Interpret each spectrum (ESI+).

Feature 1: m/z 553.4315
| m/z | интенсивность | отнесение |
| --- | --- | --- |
| 85.100 | 0.170 |  |
| 86.105 | 0.124 |  |
| 89.060 | 0.919 | C4H9O2+ |
| 107.073 | 0.102 |  |
| 113.133 | 0.245 | C8H17+ |
| 131.070 | 0.158 | C6H11O3+ |
| 133.085 | 0.381 | C6H13O3+ |
| 151.099 | 0.102 |  |
| 165.088 | 0.118 |  |
| 177.111 | 0.437 | C8H17O4+ |
| 178.115 | 0.152 |  |
| 183.203 | 0.130 |  |
| 217.195 | 0.099 | C16H25+ |
| 221.115 | 0.099 |  |
| 221.141 | 0.260 |  |
| 227.238 | 0.099 | C15H31O+ |
| 255.232 | 1.000 | C16H31O2+ |
| 265.169 | 0.173 |  |
| 271.264 | 0.136 | C17H35O2+ |
| 309.192 | 0.186 | C14H29O7+ |
| 315.290 | 0.455 | C19H39O3+ |
| 327.207 | 0.127 |  |
| 328.217 | 0.102 |  |
| 371.226 | 0.170 | C16H35O9+ |
| 373.279 | 0.124 |  |
| 537.400 | 0.238 | C28H57O9+ |
| 551.317 | 0.136 |  |
| 553.431 | 0.610 | precursor |
Likely formula C29H60O9 ([M+H]+, ion C29H61O9+). Likely class: Organooxygen compounds. Confidence 0.87. It comes off at 7.0 min.
Chance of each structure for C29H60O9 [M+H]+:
- CCCCCCCCCCCCCOCCOCCOCCOCCOCCOCCOCCOCCO 0.23
- none of these 0.77

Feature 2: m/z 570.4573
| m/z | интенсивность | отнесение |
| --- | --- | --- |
| 85.101 | 0.043 | C6H13+ |
| 87.043 | 0.031 | C4H7O2+ |
| 89.059 | 0.106 | C4H9O2+ |
| 90.060 | 0.028 |  |
| 91.075 | 0.026 | C4H11O2+ |
| 100.118 | 0.026 |  |
| 111.107 | 0.028 |  |
| 117.091 | 0.050 | C6H13O2+ |
| 133.085 | 0.154 | C6H13O3+ |
| 177.118 | 0.086 |  |
| 181.201 | 0.043 |  |
| 183.220 | 0.027 |  |
| 221.143 | 0.057 |  |
| 222.110 | 0.032 |  |
| 223.157 | 0.027 |  |
| 271.264 | 0.064 |  |
| 327.199 | 0.049 | C14H31O8+ |
| 371.224 | 0.049 |  |
| 393.279 | 0.030 |  |
| 510.419 | 0.037 |  |
| 529.966 | 0.028 |  |
| 541.652 | 0.030 |  |
| 553.369 | 0.048 |  |
| 553.430 | 0.529 | C29H61O9+ |
| 554.390 | 0.026 |  |
| 554.435 | 0.288 |  |
| 567.345 | 0.039 |  |
| 570.455 | 1.000 | precursor |
Likely formula C29H60O9 ([M+NH4]+, ion C29H64NO9+). A better scan would help confirm this. Confidence 0.91. It comes off at 7.0 min.
Chance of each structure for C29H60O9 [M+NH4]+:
- CCCCCCCCCCCCCOCCOCCOCCOCCOCCOCCOCCOCCO 0.10
- CC(C)CCCCCCCCCCOCCOCCOCCOCCOCCOCCOCCOCCO 0.03
- none of these 0.87

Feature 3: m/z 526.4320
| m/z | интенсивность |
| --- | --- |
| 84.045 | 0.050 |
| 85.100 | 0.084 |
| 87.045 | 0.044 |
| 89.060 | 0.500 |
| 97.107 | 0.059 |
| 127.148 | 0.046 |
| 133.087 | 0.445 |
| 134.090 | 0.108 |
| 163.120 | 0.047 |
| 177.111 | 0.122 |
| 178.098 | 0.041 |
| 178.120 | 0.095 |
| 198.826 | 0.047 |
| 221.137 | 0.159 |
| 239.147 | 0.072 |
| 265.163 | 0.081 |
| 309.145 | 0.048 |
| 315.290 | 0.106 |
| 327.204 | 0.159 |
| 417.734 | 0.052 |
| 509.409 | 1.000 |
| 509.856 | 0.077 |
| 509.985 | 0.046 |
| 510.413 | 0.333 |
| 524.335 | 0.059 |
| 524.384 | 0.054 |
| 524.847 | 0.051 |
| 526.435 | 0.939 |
Small ions: 133.087 C6H13O3+, 89.060 C4H9O2+. It comes off at 7.0 min.

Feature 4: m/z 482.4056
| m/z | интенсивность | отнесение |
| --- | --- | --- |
| 85.100 | 0.060 | C6H13+ |
| 87.041 | 0.054 |  |
| 89.059 | 0.209 |  |
| 117.079 | 0.058 |  |
| 125.127 | 0.056 |  |
| 133.087 | 0.169 |  |
| 177.109 | 0.125 |  |
| 178.118 | 0.044 |  |
| 183.203 | 0.046 |  |
| 195.113 | 0.046 |  |
| 219.222 | 0.080 |  |
| 226.034 | 0.048 |  |
| 227.236 | 0.107 | C15H31O+ |
| 239.144 | 0.066 |  |
| 266.169 | 0.099 |  |
| 271.245 | 0.050 |  |
| 272.269 | 0.044 |  |
| 283.032 | 0.048 |  |
| 283.179 | 0.292 |  |
| 285.186 | 0.058 |  |
| 310.304 | 0.050 |  |
| 315.291 | 0.081 |  |
| 465.378 | 1.000 | C25H53O7+ |
| 466.386 | 0.191 |  |
| 467.348 | 0.050 |  |
| 467.390 | 0.078 |  |
| 480.332 | 0.054 |  |
| 482.406 | 0.368 | precursor |
Likely formula C25H52O7 ([M+NH4]+, ion C25H56NO7+). Likely class: Organooxygen compounds. A better scan would help confirm this. Confidence 0.82. It comes off at 7.0 min.
Chance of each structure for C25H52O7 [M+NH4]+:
- CCCCCCCCCCCCCOCCOCCOCCOCCOCCOCCO 0.27
- CC(C)CCCCCCCCCCOCCOCCOCCOCCOCCOCCO 0.12
- none of these 0.61

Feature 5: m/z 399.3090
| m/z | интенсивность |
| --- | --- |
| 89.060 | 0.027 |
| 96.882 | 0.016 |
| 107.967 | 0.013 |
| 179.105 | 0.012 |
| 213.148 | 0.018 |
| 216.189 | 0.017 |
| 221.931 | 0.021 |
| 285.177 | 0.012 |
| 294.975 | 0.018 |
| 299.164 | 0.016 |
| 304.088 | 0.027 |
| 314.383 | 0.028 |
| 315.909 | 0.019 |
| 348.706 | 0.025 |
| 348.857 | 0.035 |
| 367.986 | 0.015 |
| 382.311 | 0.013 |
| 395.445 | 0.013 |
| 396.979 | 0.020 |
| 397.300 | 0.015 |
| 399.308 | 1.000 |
Best ion formula, uncertain: C21H44NaO5+. Another ion of the same compound would help confirm this. It comes off at 7.0 min.

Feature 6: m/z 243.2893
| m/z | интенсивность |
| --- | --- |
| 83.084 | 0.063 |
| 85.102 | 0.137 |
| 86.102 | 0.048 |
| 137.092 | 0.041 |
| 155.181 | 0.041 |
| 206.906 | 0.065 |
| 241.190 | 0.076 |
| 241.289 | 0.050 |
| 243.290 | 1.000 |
Best ion formula, uncertain: C16H36N+. The selected precursor is its M+1 isotope peak. It comes off at 7.0 min.

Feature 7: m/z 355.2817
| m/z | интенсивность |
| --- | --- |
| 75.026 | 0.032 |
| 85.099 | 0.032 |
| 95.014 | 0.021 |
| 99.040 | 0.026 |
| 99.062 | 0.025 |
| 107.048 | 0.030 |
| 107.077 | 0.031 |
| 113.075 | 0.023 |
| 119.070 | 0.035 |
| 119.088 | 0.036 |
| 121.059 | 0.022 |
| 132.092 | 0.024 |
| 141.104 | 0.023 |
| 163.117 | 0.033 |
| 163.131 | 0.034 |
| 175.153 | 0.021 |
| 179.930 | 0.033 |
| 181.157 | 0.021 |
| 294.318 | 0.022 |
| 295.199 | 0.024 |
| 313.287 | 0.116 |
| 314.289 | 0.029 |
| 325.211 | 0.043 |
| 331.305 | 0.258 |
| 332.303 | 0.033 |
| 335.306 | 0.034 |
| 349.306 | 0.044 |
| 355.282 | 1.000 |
Small ions: 119.070 C5H11O3+. It comes off at 7.1 min.

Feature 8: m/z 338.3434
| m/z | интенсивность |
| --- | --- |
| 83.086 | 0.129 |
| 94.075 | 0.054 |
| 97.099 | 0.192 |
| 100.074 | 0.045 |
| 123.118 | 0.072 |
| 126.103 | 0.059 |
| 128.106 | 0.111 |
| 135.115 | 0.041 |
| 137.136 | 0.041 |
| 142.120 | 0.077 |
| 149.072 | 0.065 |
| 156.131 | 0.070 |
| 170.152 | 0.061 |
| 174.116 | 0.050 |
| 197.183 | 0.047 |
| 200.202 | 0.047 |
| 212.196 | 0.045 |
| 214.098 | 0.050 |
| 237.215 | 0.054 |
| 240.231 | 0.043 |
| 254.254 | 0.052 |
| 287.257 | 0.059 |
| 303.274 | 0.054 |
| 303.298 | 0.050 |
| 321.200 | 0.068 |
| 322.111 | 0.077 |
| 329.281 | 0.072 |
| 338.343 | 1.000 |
Ion formula C22H44NO+; adduct and structure open. A better scan would help confirm this. It comes off at 7.2 min.

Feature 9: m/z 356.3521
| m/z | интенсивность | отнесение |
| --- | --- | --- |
| 75.025 | 0.035 |  |
| 77.007 | 0.058 |  |
| 85.101 | 0.040 |  |
| 93.035 | 0.047 |  |
| 95.017 | 0.052 |  |
| 99.063 | 0.034 |  |
| 109.101 | 0.050 | C8H13+ |
| 111.109 | 0.036 |  |
| 114.097 | 0.040 |  |
| 125.132 | 0.096 | C9H17+ |
| 141.162 | 0.040 |  |
| 149.133 | 0.061 |  |
| 197.192 | 0.038 |  |
| 198.191 | 0.040 |  |
| 215.185 | 0.036 |  |
| 226.219 | 0.038 |  |
| 303.317 | 0.097 |  |
| 310.313 | 0.039 |  |
| 313.292 | 0.146 |  |
| 314.297 | 0.045 |  |
| 321.315 | 0.139 | C22H41O+ |
| 331.215 | 0.035 |  |
| 331.301 | 0.272 |  |
| 332.308 | 0.045 |  |
| 338.343 | 1.000 | C22H44NO+ |
| 339.344 | 0.202 |  |
| 340.342 | 0.051 |  |
| 354.320 | 0.076 |  |
Likely formula C22H45NO2 ([M+H]+, ion C22H46NO2+). Confidence 0.83. It comes off at 7.2 min.

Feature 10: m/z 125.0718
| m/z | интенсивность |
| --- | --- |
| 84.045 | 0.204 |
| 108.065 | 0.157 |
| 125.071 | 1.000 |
Best ion formula, uncertain: C6H9N2O+. A better scan would help confirm this. It comes off at 7.2 min.

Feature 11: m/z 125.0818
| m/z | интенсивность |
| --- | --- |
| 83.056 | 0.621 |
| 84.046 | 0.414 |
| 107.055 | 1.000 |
Best ion formula, uncertain: C5H9N4+. A better scan would help confirm this. It comes off at 7.2 min.

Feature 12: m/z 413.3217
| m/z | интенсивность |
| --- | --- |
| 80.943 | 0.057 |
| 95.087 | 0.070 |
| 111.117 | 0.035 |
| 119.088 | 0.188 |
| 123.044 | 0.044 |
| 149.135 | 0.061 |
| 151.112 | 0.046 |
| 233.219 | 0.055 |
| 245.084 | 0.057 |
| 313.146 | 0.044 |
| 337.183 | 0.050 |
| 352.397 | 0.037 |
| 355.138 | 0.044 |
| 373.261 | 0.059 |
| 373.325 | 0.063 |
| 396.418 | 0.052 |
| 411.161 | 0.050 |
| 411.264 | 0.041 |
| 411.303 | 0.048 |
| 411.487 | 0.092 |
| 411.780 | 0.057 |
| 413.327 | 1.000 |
Small ions: 151.112 C10H15O+, 111.117 C8H15+. It comes off at 7.3 min.

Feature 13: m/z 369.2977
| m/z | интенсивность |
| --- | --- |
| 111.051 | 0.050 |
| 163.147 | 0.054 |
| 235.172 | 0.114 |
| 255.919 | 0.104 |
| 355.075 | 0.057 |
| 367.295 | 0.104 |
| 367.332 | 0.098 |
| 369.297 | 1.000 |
Best ion formula, uncertain: C22H41O4+. A better scan would help confirm this. It comes off at 7.3 min.

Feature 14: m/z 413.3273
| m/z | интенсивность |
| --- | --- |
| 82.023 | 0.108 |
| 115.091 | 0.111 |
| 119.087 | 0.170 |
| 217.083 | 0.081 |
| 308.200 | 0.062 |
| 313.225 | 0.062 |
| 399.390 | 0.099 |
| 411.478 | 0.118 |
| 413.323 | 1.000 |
Best ion formula, uncertain: C24H45O5+. A better scan would help confirm this. It comes off at 7.3 min.

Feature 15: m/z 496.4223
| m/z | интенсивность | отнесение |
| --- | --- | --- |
| 87.045 | 0.042 | C4H7O2+ |
| 89.060 | 0.101 |  |
| 97.101 | 0.063 | C7H13+ |
| 113.131 | 0.048 | C8H17+ |
| 115.072 | 0.054 |  |
| 117.091 | 0.053 | C6H13O2+ |
| 119.082 | 0.042 |  |
| 133.084 | 0.178 |  |
| 165.927 | 0.054 |  |
| 173.114 | 0.048 |  |
| 177.108 | 0.150 |  |
| 198.226 | 0.048 |  |
| 211.168 | 0.045 | C13H23O2+ |
| 221.139 | 0.100 |  |
| 238.919 | 0.053 |  |
| 283.177 | 0.236 |  |
| 306.806 | 0.047 |  |
| 313.021 | 0.054 |  |
| 313.048 | 0.047 |  |
| 329.318 | 0.088 |  |
| 336.071 | 0.048 |  |
| 435.682 | 0.053 |  |
| 467.355 | 0.045 |  |
| 479.396 | 1.000 | C26H55O7+ |
| 480.394 | 0.325 |  |
| 481.350 | 0.047 |  |
| 487.376 | 0.053 |  |
| 496.420 | 0.482 | precursor |
Best ion formula, uncertain: C26H58NO7+. A better scan would help confirm this. Confidence 0.74. It comes off at 7.3 min.
Chance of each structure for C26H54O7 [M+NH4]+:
- 3,6,9,12,15,18-Hexaoxadotriacontan-1-ol, CCCCCCCCCCCCCCOCCOCCOCCOCCOCCOCCO 0.24
- none of these 0.76

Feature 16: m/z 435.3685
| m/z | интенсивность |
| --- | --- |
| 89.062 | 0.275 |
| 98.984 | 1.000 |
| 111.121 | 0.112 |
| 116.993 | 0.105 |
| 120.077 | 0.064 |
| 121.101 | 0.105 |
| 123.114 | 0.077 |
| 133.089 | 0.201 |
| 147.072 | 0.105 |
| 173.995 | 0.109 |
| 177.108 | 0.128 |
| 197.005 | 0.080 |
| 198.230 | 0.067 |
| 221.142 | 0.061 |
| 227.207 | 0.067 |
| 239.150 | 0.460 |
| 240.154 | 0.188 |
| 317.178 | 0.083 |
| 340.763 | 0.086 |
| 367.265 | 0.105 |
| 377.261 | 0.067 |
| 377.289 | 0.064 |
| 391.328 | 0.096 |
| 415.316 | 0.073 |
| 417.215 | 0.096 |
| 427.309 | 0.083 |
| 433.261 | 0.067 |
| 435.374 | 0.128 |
Ion formula C24H51O6+; adduct and structure open. A better scan would help confirm this. Much of the strong signal is not assigned to this ion. It comes off at 7.4 min.

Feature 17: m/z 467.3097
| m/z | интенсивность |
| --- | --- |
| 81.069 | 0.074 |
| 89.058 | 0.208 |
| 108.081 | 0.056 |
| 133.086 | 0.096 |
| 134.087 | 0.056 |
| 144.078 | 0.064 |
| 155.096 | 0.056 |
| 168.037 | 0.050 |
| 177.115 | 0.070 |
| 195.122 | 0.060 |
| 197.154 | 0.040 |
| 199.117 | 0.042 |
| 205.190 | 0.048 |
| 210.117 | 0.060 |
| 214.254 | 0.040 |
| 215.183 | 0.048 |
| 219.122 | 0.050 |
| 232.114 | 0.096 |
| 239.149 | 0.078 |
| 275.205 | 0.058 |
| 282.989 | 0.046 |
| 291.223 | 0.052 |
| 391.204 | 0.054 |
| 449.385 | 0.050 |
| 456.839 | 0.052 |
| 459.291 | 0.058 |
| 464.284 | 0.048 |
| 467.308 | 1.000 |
Small ions: 108.081 C7H10N+, 81.069 C6H9+. It comes off at 7.4 min.

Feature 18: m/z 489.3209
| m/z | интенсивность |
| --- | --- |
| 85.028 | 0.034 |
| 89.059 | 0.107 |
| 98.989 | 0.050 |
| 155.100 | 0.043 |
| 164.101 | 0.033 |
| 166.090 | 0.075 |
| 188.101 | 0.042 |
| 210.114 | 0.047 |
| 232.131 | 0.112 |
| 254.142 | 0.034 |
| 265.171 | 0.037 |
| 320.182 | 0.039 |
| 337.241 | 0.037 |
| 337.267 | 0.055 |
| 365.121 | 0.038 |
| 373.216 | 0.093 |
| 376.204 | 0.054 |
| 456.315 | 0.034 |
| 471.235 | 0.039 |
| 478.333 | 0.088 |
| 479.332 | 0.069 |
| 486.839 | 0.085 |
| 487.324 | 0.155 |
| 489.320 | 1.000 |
Best ion formula, uncertain: C27H46NaO6+. Another ion of the same compound would help confirm this. It comes off at 7.4 min.

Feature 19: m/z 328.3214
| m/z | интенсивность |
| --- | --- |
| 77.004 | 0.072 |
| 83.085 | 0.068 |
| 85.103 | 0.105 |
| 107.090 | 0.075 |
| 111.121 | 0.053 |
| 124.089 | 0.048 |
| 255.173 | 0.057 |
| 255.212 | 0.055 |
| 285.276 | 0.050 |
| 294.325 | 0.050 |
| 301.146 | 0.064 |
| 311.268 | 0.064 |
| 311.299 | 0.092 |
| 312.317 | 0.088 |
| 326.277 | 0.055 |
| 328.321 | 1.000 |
Ion formula C20H42NO2+; adduct and structure open. It comes off at 7.5 min.

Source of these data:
Source: Homo sapiens
Mass spectrometer: maXis
Study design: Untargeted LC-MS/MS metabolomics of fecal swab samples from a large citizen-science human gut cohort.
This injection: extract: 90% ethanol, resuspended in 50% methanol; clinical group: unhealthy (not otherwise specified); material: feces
Study: AmericanGut3K dataset
Accession: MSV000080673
